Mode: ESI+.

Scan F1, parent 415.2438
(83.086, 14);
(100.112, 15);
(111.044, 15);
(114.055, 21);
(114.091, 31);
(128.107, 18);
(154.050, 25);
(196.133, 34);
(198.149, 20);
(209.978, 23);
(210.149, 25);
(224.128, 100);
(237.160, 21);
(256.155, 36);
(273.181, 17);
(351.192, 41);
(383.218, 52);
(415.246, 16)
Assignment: Ion formula probably C20H35N2O7+. Confidence 0.54. It comes off at 7.1 min.
Peak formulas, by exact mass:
- 83.086 C6H11+
- 100.112 C6H14N+
- 111.044 C6H7O2+
- 114.055 C5H8NO2+
- 114.091 C6H12NO+
- 128.107 C7H14NO+
- 154.050 C7H8NO3+
- 196.133 C11H18NO2+
- 198.149 C11H20NO2+
- 210.149 C12H20NO2+
- 224.128 C12H18NO3+
- 237.160 C13H21N2O2+
- 256.155 C13H22NO4+
- 273.181 C13H25N2O4+
- 351.192 C18H27N2O5+ loss of C2H8O2
- 383.218 C19H31N2O6+ loss of CH4O
- 415.246 C20H35N2O7+ (precursor)

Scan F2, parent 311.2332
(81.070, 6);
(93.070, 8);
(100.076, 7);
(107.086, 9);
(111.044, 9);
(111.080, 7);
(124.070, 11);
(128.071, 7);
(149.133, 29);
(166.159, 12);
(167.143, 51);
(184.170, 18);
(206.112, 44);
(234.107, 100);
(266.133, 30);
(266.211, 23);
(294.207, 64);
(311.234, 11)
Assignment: Ion formula probably C17H31N2O3+. This scan alone may not settle the call. Confidence 0.84. It comes off at 7.1 min.
Peak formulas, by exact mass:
- 81.070 C6H9+
- 93.070 C7H9+
- 100.076 C5H10NO+
- 107.086 C8H11+
- 111.044 C6H7O2+
- 111.080 C7H11O+
- 149.133 C11H17+
- 166.159 C11H20N+
- 167.143 C11H19O+
- 184.170 C11H22NO+
- 266.211 C16H28NO2+ loss of CH3NO
- 294.207 C17H28NO3+ loss of NH3
- 311.234 C17H31N2O3+ (precursor)

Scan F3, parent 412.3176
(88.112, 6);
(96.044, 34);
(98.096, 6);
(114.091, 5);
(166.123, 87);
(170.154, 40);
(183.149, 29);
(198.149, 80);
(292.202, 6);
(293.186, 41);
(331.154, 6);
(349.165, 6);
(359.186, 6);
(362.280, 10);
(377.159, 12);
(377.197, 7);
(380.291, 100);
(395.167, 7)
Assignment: Mass differences fit CH4O to 380.291. Low-mass fragments fit 170.154 C10H20NO+, 166.123 C10H16NO+, 114.091 C6H12NO+, 98.096 C6H12N+, 96.044 C5H6NO+, 88.112 C5H14N+. Ranked ion formulas (unconfirmed): C22H42N3O4+ 0.32. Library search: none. It comes off at 7.0 min.

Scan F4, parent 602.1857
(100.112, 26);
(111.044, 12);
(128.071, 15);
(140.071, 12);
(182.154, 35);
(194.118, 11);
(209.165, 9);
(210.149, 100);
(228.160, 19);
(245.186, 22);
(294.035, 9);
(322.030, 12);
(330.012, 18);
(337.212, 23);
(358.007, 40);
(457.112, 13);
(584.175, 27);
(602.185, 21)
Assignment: Mass differences fit H2O to 584.175. Low-mass fragments fit 140.071 C7H10NO2+, 111.044 C6H7O2+, 100.112 C6H14N+. Formula: undetermined. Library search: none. It comes off at 7.2 min.

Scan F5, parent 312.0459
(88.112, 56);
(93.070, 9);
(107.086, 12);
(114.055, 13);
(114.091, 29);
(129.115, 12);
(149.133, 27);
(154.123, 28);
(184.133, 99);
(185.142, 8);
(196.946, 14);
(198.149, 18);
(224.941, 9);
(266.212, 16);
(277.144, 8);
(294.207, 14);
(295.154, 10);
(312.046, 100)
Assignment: Low-mass fragments fit 114.055 C5H8NO2+, 107.086 C8H11+, 93.070 C7H9+, 88.112 C5H14N+. Formula: undetermined. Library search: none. It comes off at 7.5 min.

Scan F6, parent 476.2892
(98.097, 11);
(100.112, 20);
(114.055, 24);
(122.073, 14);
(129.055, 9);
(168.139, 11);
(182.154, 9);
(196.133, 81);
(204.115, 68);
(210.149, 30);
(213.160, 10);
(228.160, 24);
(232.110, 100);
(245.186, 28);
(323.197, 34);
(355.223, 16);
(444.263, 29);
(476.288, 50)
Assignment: Mass differences fit CH4O to 444.263. Low-mass fragments fit 168.139 C10H18NO+, 129.055 C6H9O3+, 114.055 C5H8NO2+, 100.112 C6H14N+, 98.097 C6H12N+. Formula: undetermined. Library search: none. It comes off at 7.0 min.

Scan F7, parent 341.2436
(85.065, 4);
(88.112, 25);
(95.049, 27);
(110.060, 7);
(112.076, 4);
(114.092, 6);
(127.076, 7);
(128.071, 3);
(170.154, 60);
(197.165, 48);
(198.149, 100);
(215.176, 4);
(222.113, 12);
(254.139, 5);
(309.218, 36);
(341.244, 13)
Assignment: C18H33N2O4+; most likely C18H32N2O4 as [M+H]+. No structure assigned. Confidence 0.81. It comes off at 7.2 min.
Peak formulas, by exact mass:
- 85.065 C5H9O+
- 88.112 C5H14N+
- 95.049 C6H7O+
- 110.060 C6H8NO+
- 114.092 C6H12NO+
- 127.076 C7H11O2+
- 170.154 C10H20NO+
- 197.165 C11H21N2O+
- 198.149 C11H20NO2+
- 254.139 C13H20NO4+ loss of C5H13N
- 309.218 C17H29N2O3+ loss of CH4O
- 341.244 C18H33N2O4+ (precursor)

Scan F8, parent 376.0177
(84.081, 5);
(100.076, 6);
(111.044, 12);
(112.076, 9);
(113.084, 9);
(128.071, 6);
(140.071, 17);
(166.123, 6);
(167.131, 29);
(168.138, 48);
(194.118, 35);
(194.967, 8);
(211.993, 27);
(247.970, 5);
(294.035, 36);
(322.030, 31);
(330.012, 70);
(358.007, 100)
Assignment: Mass differences fit H2O to 358.007, CH2O2 to 330.012. Low-mass fragments fit 168.138 C10H18NO+, 166.123 C10H16NO+, 140.071 C7H10NO2+, 112.076 C6H10NO+, 111.044 C6H7O2+, 100.076 C5H10NO+, 84.081 C5H10N+. Formula: undetermined. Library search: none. It comes off at 6.9 min.

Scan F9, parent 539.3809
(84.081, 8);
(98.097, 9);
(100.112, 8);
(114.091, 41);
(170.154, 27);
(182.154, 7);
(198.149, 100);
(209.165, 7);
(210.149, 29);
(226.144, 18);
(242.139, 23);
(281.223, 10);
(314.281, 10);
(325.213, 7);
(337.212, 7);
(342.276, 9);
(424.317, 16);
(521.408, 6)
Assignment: Ion formula probably C28H51N4O6+. This scan alone may not settle the call. Confidence 0.86. It comes off at 6.8 min.
Peak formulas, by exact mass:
- 84.081 C5H10N+
- 98.097 C6H12N+
- 100.112 C6H14N+
- 114.091 C6H12NO+
- 170.154 C10H20NO+
- 182.154 C11H20NO+
- 198.149 C11H20NO2+
- 209.165 C12H21N2O+
- 210.149 C12H20NO2+
- 226.144 C12H20NO3+
- 242.139 C12H20NO4+
- 281.223 C16H29N2O2+
- 314.281 C17H36N3O2+
- 325.213 C17H29N2O4+
- 337.212 C18H29N2O4+
- 342.276 C18H36N3O3+
- 424.317 C23H42N3O4+

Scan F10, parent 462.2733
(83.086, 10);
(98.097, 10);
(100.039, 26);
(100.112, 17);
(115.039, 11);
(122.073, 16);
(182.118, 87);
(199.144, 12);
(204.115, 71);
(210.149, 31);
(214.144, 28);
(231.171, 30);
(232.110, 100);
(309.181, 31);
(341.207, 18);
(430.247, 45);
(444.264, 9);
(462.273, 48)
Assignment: Mass differences fit CH4O to 430.247. Low-mass fragments fit 115.039 C5H7O3+, 100.112 C6H14N+, 100.039 C4H6NO2+, 98.097 C6H12N+, 83.086 C6H11+. Ranked ion formulas (unconfirmed): C26H37N3NaO3+ 0.15. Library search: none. It comes off at 6.8 min.

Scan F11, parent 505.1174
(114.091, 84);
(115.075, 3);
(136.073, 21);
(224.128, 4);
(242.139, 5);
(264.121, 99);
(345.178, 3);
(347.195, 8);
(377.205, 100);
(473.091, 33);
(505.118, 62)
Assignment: Mass differences fit CH4O to 473.091. Low-mass fragments fit 114.091 C6H12NO+. Formula: undetermined. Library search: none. It comes off at 6.8 min.

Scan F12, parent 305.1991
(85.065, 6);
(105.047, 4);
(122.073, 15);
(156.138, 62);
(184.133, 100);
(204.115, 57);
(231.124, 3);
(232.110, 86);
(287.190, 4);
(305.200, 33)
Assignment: Ion formula probably C19H26N2Na+. This ion alone may not settle the call. Some main peaks are unassigned, so the spectrum may be mixed. It comes off at 7.3 min.

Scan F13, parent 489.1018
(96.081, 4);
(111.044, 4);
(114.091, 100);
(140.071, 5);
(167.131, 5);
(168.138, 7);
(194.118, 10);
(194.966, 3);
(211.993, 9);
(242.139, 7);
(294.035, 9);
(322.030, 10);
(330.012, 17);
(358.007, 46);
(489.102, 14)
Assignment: Low-mass fragments fit 168.138 C10H18NO+, 140.071 C7H10NO2+, 114.091 C6H12NO+. Formula: undetermined. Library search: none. It comes off at 7.0 min.

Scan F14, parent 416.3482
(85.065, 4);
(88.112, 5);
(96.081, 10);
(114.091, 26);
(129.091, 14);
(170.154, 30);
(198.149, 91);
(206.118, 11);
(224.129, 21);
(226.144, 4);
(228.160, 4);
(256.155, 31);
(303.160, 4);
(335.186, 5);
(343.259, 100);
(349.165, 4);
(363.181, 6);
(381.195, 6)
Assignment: Low-mass fragments fit 170.154 C10H20NO+, 129.091 C7H13O2+, 114.091 C6H12NO+, 96.081 C6H10N+. Ranked ion formulas (unconfirmed): C22H46N3O4+ 0.39. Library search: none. It comes off at 7.4 min.

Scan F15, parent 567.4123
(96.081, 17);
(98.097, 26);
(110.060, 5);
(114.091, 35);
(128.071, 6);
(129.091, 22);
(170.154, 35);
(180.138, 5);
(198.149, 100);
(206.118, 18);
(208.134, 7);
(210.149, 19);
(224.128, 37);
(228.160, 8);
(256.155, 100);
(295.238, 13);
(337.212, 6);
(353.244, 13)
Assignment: Low-mass fragments fit 170.154 C10H20NO+, 129.091 C7H13O2+, 114.091 C6H12NO+, 98.097 C6H12N+, 96.081 C6H10N+. Ranked ion formulas (unconfirmed): C30H55N4O6+ 0.15. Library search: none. It comes off at 7.5 min.

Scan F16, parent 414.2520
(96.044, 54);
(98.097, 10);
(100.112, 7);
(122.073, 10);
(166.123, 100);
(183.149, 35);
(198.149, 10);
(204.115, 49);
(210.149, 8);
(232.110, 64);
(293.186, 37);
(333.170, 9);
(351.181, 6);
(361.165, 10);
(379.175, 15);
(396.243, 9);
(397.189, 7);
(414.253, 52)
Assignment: Low-mass fragments fit 166.123 C10H16NO+, 100.112 C6H14N+, 98.097 C6H12N+, 96.044 C5H6NO+. Ranked ion formulas (unconfirmed): C21H37ClN3O3+ 0.11. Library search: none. It comes off at 6.9 min.

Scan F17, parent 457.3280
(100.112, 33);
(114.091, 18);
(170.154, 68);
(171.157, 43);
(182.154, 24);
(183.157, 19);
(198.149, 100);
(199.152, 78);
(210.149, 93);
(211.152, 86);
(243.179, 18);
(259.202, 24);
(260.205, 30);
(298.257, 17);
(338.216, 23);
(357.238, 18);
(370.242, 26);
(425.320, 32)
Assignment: Low-mass fragments fit 170.154 C10H20NO+, 114.091 C6H12NO+, 100.112 C6H14N+. Formula: undetermined. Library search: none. It comes off at 7.3 min.

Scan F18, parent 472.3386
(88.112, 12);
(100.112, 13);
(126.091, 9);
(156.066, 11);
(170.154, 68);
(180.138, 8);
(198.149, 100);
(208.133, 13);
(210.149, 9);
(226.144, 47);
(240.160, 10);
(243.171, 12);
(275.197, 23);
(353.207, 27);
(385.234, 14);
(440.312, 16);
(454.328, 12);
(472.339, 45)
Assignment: Mass differences fit H2O to 454.328, CH4O to 440.312. Ranked ion formulas (unconfirmed): C24H46N3O6+ 0.89. Top candidate: [M+H]+ of C24H45N3O6. If C24H46N3O6+: fragments: 454.328 C24H44N3O5+, 440.312 C23H42N3O5+, 385.234 C19H33N2O6+, 275.197 C13H27N2O4+, 243.171 C12H23N2O3+, 240.160 C13H22NO3+, 226.144 C12H20NO3+, 210.149 C12H20NO2+, 208.133 C12H18NO2+, 198.149 C11H20NO2+, 180.138 C11H18NO+, 170.154 C10H20NO+, 156.066 C7H10NO3+, 126.091 C7H12NO+, 100.112 C6H14N+, 88.112 C5H14N+. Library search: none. It comes off at 6.8 min.

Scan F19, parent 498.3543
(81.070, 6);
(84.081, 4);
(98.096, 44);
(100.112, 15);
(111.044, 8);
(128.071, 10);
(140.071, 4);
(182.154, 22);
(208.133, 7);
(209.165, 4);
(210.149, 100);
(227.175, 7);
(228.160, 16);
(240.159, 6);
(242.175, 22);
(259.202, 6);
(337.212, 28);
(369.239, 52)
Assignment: C26H48N3O6+; most likely C26H47N3O6 as [M+H]+. No structure assigned. Confidence 0.71. It comes off at 6.7 min.
Peak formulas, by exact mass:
- 81.070 C6H9+
- 84.081 C5H10N+
- 98.096 C6H12N+
- 100.112 C6H14N+
- 111.044 C6H7O2+
- 140.071 C7H10NO2+
- 182.154 C11H20NO+
- 208.133 C12H18NO2+
- 209.165 C12H21N2O+
- 210.149 C12H20NO2+
- 227.175 C12H23N2O2+
- 228.160 C12H22NO3+
- 240.159 C13H22NO3+
- 242.175 C13H24NO3+
- 259.202 C13H27N2O3+
- 337.212 C18H29N2O4+
- 369.239 C19H33N2O5+

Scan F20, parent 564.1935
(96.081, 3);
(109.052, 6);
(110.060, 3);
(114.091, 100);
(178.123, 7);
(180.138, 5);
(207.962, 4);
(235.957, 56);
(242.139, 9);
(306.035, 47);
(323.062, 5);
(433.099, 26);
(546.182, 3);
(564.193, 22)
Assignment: Low-mass fragments fit 114.091 C6H12NO+. Ranked ion formulas (unconfirmed): C27H35ClN3O6S+ 0.08. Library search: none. It comes off at 6.7 min.

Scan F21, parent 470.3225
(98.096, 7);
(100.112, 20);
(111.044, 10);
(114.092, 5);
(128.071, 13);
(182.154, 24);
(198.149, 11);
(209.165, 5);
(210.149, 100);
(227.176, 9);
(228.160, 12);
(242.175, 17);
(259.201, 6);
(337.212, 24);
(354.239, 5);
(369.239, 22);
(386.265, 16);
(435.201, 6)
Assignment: C24H44N3O6+; most likely C24H43N3O6 as [M+H]+. No structure assigned. Confidence 0.79. It comes off at 7.2 min.
Peak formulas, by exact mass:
- 98.096 C6H12N+
- 100.112 C6H14N+
- 111.044 C6H7O2+
- 114.092 C6H12NO+
- 182.154 C11H20NO+
- 198.149 C11H20NO2+
- 209.165 C12H21N2O+
- 210.149 C12H20NO2+
- 227.176 C12H23N2O2+
- 228.160 C12H22NO3+
- 242.175 C13H24NO3+
- 259.201 C13H27N2O3+
- 337.212 C18H29N2O4+
- 354.239 C18H32N3O4+
- 369.239 C19H33N2O5+
- 386.265 C19H36N3O5+ loss of C5H8O

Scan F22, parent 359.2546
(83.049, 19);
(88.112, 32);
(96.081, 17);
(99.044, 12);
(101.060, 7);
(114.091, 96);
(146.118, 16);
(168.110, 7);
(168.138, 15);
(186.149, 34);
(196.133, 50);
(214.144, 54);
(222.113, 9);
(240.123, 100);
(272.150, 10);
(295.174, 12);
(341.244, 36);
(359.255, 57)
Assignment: Mass differences fit H2O to 341.244. Ranked ion formulas (unconfirmed): C18H35N2O5+ 0.89. Top candidate: [M+H]+ of C18H34N2O5. If C18H35N2O5+: assigned ions: 341.244 C18H33N2O4+, 272.150 C13H22NO5+, 214.144 C11H20NO3+, 196.133 C11H18NO2+, 186.149 C10H20NO2+, 168.138 C10H18NO+, 146.118 C7H16NO2+, 114.091 C6H12NO+, 101.060 C5H9O2+, 99.044 C5H7O2+, 96.081 C6H10N+, 88.112 C5H14N+, 83.049 C5H7O+. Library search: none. It comes off at 6.9 min.

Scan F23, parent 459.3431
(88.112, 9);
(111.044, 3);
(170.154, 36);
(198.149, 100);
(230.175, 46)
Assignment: Ion formula probably C24H47N2O6+. Confidence 0.80. It comes off at 7.2 min.
Peak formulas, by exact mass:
- 88.112 C5H14N+
- 170.154 C10H20NO+
- 198.149 C11H20NO2+
- 230.175 C12H24NO3+
Possible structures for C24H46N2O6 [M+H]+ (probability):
- CCCCC(=O)CCC(=O)NCCCOCCOCCOCCCNC(C)(CC)C(C)=O (8%)
- CCC(C)(NCCCOCCOCCOCCCNC(=O)CCC(=O)C(C)(C)C)C(C)=O (5%)
- something else (87%)

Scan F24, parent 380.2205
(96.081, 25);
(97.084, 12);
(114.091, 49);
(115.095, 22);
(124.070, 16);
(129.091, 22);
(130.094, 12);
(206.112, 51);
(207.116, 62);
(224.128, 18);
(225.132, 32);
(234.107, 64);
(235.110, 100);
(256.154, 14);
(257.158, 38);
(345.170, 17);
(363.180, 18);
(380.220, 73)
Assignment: Low-mass fragments fit 129.091 C7H13O2+, 114.091 C6H12NO+, 96.081 C6H10N+. Formula: undetermined. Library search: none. It comes off at 7.3 min.

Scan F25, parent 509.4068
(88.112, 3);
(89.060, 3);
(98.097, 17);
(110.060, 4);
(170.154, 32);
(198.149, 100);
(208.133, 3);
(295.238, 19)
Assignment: Low-mass fragments fit 170.154 C10H20NO+, 98.097 C6H12N+. Ranked ion formulas (unconfirmed): C28H53N4O4+ 0.36. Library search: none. It comes off at 7.5 min.

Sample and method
Source given for the study: environmental samples
MS platform: Q Exactive
Study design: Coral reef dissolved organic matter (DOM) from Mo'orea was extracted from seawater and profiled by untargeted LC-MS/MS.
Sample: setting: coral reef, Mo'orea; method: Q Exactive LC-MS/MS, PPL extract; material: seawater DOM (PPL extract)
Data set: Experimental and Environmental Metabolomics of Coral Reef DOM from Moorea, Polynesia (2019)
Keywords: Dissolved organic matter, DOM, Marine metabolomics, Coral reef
